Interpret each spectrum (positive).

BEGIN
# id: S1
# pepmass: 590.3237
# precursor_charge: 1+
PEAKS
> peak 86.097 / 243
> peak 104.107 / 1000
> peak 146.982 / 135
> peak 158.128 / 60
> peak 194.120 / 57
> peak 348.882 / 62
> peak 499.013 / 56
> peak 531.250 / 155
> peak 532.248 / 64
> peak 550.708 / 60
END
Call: Tentatively the lipid LPC 22:6 (C30H50NO7P, [M+Na]+). Estimated probability 0.66. Retention time: 305 s.
Peak assignments: 86.097 C5H12N+; 104.107 C5H14NO+; 146.982 C2H5NaO4P+; 531.250 C27H41NaO7P+

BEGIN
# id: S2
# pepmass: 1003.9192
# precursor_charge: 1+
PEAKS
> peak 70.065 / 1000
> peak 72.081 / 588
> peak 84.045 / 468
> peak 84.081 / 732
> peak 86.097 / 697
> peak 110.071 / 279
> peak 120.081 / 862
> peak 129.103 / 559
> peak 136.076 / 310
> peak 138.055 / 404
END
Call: Fragments with one fitting formula: 138.055 C7H8NO2+, 136.076 C8H10NO+, 129.103 C6H13N2O+, 120.081 C8H10N+, 110.071 C5H8N3+, 86.097 C5H12N+, 84.081 C5H10N+, 84.045 C4H6NO+, 72.081 C4H10N+, 70.065 C4H8N+. Commonly read as 136.076 (tyrosine immonium), 120.081 (phenylalanine immonium), 110.071 (histidine immonium), though other structures fit. Retention time: 261 s.

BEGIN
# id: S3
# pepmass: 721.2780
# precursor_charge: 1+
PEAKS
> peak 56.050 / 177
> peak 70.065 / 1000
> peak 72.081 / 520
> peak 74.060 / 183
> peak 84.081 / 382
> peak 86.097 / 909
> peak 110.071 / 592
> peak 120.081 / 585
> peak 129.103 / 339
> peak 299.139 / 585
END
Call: Tentative formulas, best first: C29H45N4O17+, score 0.49. Fragments with one fitting formula: 129.103 C6H13N2O+, 120.081 C8H10N+, 110.071 C5H8N3+, 86.097 C5H12N+, 84.081 C5H10N+, 74.060 C3H8NO+, 72.081 C4H10N+, 70.065 C4H8N+, 56.050 C3H6N+. Commonly read as 120.081 (phenylalanine immonium), 110.071 (histidine immonium), 86.097 (leucine or isoleucine immonium), though other structures fit. Retention time: 273 s.

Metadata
Species: Homo sapiens
MS platform: Q Exactive
Study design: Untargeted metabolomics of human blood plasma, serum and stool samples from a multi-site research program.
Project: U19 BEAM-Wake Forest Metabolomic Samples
Keywords: Serum, Plasma, Fecal
